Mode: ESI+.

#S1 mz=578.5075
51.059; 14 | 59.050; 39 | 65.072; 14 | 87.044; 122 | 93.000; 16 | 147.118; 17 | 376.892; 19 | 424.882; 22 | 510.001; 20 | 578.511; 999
Tentatively the lipid Cer 34:0;O3 (C34H69NO4, [M+Na]+). Another ion of the same compound would help confirm this. Observed at 435 s.
Annotated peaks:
  578.511 = precursor
  147.118 = C11H15+
  87.044 = C4H7O2+
  59.050 = C3H7O+

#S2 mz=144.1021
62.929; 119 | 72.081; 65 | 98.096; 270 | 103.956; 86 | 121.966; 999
Best ion formula, uncertain: C7H14NO2+. Some main peaks are unassigned, so the spectrum may be mixed. Observed at 445 s.

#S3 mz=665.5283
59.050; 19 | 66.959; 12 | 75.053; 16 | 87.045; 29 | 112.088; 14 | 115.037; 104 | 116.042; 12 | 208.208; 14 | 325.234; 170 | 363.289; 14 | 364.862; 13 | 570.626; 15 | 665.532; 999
By mass alone: 87.045 C4H7O2+, 59.050 C3H7O+. Formula: undetermined. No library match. Observed at 437 s.

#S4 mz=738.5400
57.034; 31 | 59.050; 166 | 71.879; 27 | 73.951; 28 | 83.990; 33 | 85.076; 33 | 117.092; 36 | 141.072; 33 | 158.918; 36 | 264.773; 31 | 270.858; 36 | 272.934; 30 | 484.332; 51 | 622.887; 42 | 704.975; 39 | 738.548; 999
By mass alone: 117.092 C6H13O2+, 85.076 C4H9N2+, 59.050 C3H7O+, 57.034 C3H5O+. Formula: undetermined. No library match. Observed at 393 s.

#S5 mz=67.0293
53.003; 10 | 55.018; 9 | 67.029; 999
Best ion formula, uncertain: C3H3N2+. Possibly formed in the source. Observed at 424 s.

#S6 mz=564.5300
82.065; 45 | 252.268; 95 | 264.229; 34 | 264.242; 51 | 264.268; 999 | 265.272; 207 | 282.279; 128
Likely formula C36H69NO3 ([M+H]+, ion C36H70NO3+). Observed at 463 s.
Annotated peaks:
  282.279 = C18H36NO+
  264.268 = C18H34N+
  252.268 = C17H34N+
  82.065 = C5H8N+

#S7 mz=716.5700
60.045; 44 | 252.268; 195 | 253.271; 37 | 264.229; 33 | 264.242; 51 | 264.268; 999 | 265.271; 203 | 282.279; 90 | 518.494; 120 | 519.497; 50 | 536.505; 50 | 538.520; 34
Likely the lipid HexCer 34:1;O3 (C40H77NO9, [M+H]+). Observed at 391 s.
Annotated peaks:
  536.505 = C34H66NO3+
  518.494 = C34H64NO2+
  282.279 = C18H36NO+
  264.268 = C18H34N+
  252.268 = C17H34N+
  60.045 = C2H6NO+

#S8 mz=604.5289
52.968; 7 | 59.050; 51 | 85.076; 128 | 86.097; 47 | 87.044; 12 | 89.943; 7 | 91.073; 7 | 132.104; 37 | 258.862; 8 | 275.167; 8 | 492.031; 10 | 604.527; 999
By mass alone: 87.044 C4H7O2+, 86.097 C5H12N+, 85.076 C4H9N2+, 59.050 C3H7O+. Often a marker: 86.097 (leucine or isoleucine immonium); isomers are possible. Formula: undetermined. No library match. Observed at 439 s.

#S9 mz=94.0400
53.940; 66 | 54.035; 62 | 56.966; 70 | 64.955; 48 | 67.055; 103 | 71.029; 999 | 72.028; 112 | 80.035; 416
Formula: undetermined. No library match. Observed at 496 s.

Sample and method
Organism: Mus musculus
MS platform: Q Exactive
Medium: high-fat diet
Time: age 11 weeks
Treatment: air (control)
Genotype: Ldlr knockout
Method: RPLC positive mode Q Exactive
Health: healthy
Material: feces
Dataset: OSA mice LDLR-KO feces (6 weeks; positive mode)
